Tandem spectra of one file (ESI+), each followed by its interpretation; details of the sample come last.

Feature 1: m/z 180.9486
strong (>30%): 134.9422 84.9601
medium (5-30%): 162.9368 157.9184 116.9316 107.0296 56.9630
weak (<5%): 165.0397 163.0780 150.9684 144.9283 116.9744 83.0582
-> Reads as inorganic or metal-containing ion. Confidence 0.80. tR 23.1 min.

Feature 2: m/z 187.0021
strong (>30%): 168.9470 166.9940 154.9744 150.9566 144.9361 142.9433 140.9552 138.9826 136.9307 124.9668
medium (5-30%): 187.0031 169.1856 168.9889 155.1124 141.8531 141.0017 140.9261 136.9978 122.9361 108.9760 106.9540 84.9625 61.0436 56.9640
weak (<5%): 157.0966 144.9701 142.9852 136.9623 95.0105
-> Reads as inorganic or metal-containing ion. Confidence 0.65. tR 23.0 min.

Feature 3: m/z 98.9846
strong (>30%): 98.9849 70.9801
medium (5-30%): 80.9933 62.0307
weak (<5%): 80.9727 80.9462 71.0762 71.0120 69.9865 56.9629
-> Reads as inorganic or metal-containing ion. Confidence 0.80. tR 22.9 min.

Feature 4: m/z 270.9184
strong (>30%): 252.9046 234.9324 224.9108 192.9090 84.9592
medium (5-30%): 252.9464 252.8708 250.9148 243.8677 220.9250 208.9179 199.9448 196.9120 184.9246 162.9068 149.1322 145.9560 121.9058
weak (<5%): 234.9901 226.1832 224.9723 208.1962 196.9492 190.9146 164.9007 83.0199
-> Reads as inorganic or metal-containing ion. Confidence 0.65. tR 23.1 min.

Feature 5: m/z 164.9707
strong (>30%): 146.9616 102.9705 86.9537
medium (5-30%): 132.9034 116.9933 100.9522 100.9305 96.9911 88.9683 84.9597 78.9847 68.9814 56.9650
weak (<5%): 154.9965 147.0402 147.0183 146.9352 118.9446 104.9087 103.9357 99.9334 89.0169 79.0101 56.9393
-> Reads as inorganic or metal-containing ion. Confidence 0.80. tR 23.2 min.

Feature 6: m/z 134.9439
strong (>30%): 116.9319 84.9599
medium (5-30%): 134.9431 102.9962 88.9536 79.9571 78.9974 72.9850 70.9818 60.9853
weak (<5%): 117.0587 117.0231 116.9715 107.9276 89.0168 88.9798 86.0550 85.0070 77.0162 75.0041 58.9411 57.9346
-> Reads as inorganic or metal-containing ion. Confidence 0.80. tR 23.0 min.

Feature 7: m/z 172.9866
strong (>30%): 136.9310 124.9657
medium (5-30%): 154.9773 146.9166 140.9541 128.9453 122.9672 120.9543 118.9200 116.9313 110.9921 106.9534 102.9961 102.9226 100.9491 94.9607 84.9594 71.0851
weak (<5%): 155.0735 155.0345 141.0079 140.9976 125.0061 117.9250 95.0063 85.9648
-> Reads as inorganic or metal-containing ion. Confidence 0.80. tR 22.8 min.

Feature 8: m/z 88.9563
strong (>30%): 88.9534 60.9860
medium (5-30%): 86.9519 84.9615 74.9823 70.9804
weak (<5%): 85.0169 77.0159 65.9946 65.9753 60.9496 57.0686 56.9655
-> Reads as inorganic or metal-containing ion. Confidence 0.80. tR 22.8 min.

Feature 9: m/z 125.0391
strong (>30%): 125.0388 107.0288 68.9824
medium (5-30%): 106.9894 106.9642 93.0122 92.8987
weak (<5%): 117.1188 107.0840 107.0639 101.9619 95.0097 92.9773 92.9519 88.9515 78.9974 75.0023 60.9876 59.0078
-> Probably not a sample metabolite as such: aluminium adduct ion, AlC2H10O4+. Confidence 0.56. tR 22.9 min.

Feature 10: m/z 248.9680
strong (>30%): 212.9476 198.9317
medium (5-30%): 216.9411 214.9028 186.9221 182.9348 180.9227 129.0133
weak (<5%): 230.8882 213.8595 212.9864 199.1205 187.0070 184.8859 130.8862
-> Reads as inorganic or metal-containing ion. Confidence 0.80. tR 23.1 min.

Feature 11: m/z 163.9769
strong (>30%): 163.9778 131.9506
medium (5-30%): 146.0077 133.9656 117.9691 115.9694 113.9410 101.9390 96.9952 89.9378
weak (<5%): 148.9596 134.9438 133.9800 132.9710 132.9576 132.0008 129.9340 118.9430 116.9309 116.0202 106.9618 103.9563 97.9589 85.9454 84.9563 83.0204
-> Reads as inorganic or metal-containing ion. Confidence 0.80. tR 22.9 min.

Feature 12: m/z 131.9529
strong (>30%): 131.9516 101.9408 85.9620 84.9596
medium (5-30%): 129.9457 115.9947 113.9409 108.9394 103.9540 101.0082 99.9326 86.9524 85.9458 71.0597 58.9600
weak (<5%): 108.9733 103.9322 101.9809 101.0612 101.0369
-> Reads as inorganic or metal-containing ion. Confidence 0.80. tR 23.0 min.

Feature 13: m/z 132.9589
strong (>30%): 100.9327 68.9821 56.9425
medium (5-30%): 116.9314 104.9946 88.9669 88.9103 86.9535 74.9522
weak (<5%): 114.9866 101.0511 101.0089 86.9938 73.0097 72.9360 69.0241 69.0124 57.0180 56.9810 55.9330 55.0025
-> Reads as inorganic or metal-containing ion. Confidence 0.80. tR 23.1 min.

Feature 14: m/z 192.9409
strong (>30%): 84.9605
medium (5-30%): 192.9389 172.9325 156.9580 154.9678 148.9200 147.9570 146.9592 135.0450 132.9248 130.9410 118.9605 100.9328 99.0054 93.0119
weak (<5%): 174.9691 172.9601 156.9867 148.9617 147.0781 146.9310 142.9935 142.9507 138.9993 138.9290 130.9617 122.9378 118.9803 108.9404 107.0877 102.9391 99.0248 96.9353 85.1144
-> Reads as inorganic or metal-containing ion. Confidence 0.65. tR 23.1 min.

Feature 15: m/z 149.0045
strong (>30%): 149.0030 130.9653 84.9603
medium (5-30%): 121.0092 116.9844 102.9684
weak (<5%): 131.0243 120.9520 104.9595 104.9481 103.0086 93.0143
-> Reads as inorganic or metal-containing ion. Confidence 0.80. tR 23.1 min.

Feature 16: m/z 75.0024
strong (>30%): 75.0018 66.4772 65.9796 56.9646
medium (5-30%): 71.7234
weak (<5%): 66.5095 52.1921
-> Reads as inorganic or metal-containing ion. This scan alone may not settle the call. Confidence 0.77. tR 23.2 min.

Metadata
Organism or sample type: Mus musculus
Acquired on: 6545 Q-TOF LC/MS
Material: bronchoalveolar lavage fluid
Health: ARDS model
Treatment: sham (no EV treatment)
Extract: chloroform-methanol-water (1:3:1)
Latitude and longitude as deposited: 40.00 N, 83.02 W
Data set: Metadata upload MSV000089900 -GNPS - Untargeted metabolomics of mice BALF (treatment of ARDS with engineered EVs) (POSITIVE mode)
